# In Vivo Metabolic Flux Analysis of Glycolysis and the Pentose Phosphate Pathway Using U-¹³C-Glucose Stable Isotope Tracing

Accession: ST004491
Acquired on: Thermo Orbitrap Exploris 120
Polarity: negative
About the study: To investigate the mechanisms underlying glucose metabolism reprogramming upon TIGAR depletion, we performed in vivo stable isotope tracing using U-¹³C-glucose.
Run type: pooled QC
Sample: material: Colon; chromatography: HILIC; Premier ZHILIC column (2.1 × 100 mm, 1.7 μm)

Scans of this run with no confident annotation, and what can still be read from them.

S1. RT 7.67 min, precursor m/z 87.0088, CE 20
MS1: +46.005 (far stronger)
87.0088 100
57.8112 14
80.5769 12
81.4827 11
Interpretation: Ion formula probably C3H3O3-. This ion alone may not settle the call.

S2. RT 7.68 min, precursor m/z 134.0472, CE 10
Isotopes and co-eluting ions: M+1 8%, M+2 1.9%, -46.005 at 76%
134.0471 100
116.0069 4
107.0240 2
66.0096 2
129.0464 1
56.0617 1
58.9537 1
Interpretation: Composition C5H4N5-; not identified further. A better scan would help confirm this.

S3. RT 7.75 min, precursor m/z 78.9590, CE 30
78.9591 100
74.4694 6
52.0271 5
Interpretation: Ion formula probably O3P-. Possibly formed in the source. The spectrum may be mixed.

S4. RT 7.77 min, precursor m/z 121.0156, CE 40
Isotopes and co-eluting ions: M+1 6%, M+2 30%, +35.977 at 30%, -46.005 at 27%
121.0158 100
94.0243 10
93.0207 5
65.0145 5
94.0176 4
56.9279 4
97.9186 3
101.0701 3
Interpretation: Ion formula probably C4HN4O-.

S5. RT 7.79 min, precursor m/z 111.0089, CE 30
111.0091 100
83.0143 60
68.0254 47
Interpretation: Ion C5H3O3-, likely [M-H]- of C5H4O3; structure open. A better scan would help confirm this. The spectrum may be mixed.
Ranked candidates for C5H4O3 [M-H]-: 3-Furoic acid, O=C(O)c1ccoc1 0.25 | 3-hydroxy-2H-pyran-2-one, O=c1occcc1O 0.06 | Itaconic anhydride, C=C1CC(=O)OC1=O 0.06 | something else 0.63
Annotated peaks: 111.0091 C5H3O3- precursor | 83.0143 C4H3O2-

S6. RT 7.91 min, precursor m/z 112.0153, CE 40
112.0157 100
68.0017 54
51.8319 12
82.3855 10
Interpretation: Composition C3H2N3O2-; not identified further. A better scan would help confirm this. The spectrum may be mixed.
Ranked candidates for C3H3N3O2 [M-H]-: Nitroimidazole, O=[N+]([O-])c1ncc[nH]1 0.23 | something else 0.77
Annotated peaks: 112.0157 C3H2N3O2- precursor | 68.0017 C2N2O-•

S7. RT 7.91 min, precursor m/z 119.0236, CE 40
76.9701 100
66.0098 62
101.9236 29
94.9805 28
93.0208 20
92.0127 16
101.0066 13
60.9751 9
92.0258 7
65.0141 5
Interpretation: Formula: undetermined. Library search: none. The spectrum may be mixed.

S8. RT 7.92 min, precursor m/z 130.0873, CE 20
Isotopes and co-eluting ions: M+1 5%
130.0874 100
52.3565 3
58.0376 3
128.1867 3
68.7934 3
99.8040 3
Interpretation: Ion formula probably C6H12NO2-. A better scan would help confirm this.

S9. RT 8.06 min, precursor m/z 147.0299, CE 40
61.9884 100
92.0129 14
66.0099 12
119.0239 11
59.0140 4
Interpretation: Ion formula probably C5H7O5-. This ion alone may not settle the call. Much of the strong signal is not assigned to this ion. The spectrum may be mixed.

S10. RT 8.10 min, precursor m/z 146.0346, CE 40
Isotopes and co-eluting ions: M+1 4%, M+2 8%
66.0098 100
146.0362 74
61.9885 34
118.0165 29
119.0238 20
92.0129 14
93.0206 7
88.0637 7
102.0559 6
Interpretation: Ion formula probably C7H4N3O-.

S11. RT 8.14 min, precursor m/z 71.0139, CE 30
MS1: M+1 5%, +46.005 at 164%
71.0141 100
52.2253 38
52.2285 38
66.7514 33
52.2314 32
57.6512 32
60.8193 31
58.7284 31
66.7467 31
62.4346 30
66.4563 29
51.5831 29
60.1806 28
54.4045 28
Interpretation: Composition C3H3O2-; not identified further. A better scan would help confirm this. Much of the strong signal is not assigned to this ion.

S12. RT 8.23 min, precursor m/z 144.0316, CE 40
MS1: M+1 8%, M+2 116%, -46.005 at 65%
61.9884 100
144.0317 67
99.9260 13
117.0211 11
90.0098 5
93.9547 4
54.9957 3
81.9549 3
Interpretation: Ion formula probably C6H2N5-. Much of the strong signal is not assigned to this ion.

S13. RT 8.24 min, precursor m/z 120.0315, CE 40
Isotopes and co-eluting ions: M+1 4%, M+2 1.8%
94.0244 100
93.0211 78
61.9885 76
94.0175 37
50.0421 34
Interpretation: Ion formula probably C4H2N5-. Much of the strong signal is not assigned to this ion.

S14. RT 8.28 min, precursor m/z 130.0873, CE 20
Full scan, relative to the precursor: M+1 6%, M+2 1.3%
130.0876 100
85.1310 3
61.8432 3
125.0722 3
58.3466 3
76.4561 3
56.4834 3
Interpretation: Composition C6H12NO2-; not identified further. A better scan would help confirm this.

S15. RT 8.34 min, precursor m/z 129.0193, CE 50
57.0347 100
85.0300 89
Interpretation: Composition C5H5O4-; not identified further. A better scan would help confirm this. The spectrum may be mixed.
Annotated peaks: 85.0300 C4H5O2- | 57.0347 C3H5O-

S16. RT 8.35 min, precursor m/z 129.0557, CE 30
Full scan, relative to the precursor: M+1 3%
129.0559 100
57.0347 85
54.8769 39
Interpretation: Ion C6H9O3-, likely [M-H]- of C6H10O3; structure open. A better scan would help confirm this.
Ranked candidates for C6H10O3 [M-H]-: 2-Oxohexanoic acid, CCCCC(=O)C(=O)O 0.31 | 2-(1-hydroxyethyl)but-3-enoic acid, C=CC(C(=O)O)C(C)O 0.06 | 6-methyl-3,6-dihydro-2H-pyran-2,3-diol, CC1C=CC(O)C(O)O1 0.04 | something else 0.59
Annotated peaks: 129.0559 C6H9O3- precursor | 57.0347 C3H5O-

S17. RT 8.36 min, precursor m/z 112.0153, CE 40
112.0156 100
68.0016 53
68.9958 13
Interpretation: Ion C3H2N3O2-, likely [M-H]- of C3H3N3O2; structure open. The spectrum may be mixed.
Annotated peaks: 112.0156 C3H2N3O2- precursor | 68.0016 C2N2O-•

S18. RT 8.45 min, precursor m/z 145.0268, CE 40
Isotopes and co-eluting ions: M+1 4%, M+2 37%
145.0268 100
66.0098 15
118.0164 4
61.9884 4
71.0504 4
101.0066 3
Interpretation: Composition C5HN6-; not identified further.

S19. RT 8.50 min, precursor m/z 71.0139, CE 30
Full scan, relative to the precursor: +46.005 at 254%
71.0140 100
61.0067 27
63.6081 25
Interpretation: Composition C3H3O2-; not identified further. Possibly formed in the source.

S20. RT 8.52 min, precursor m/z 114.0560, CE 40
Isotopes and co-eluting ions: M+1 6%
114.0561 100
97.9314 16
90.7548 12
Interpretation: Ion formula probably C5H8NO2-. A better scan would help confirm this.

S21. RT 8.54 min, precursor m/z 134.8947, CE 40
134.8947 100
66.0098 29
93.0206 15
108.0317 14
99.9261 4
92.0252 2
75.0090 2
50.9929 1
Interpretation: Formula: undetermined. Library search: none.

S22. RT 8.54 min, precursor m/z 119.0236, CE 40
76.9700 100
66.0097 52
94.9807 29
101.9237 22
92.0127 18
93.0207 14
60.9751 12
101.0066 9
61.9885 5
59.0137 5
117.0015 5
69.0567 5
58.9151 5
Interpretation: Fragments with one fitting formula: 59.0137 C2H3O2-. Formula: undetermined. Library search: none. The spectrum may be mixed.

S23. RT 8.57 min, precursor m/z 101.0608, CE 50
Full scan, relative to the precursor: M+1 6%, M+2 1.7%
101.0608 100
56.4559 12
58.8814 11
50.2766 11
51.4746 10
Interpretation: Ion formula probably C5H9O2-. A better scan would help confirm this.

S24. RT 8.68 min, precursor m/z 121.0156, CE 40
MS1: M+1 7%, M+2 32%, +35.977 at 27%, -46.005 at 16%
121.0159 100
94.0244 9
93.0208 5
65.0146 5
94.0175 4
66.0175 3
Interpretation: Ion formula probably C4HN4O-.

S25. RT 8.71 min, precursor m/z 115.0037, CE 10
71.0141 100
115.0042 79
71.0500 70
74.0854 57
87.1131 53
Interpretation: Ion C4H3O4-, likely [M-H]- of C4H4O4; structure open. The spectrum may be mixed.

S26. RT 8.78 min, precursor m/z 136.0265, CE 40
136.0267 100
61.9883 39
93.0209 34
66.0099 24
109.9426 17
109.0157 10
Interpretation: Composition C4H2N5O-; not identified further. The spectrum may be mixed.

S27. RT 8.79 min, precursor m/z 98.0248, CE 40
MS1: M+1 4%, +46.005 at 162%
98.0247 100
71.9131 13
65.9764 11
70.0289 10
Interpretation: Ion formula probably C4H4NO2-.

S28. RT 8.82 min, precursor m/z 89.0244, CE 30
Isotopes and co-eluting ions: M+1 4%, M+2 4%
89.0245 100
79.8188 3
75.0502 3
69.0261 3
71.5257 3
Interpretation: Composition C3H5O3-; not identified further. A better scan would help confirm this.

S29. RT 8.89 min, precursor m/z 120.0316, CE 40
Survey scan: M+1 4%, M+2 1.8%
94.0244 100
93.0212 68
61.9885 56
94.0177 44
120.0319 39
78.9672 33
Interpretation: Ion formula probably C4H2N5-. Much of the strong signal is not assigned to this ion.
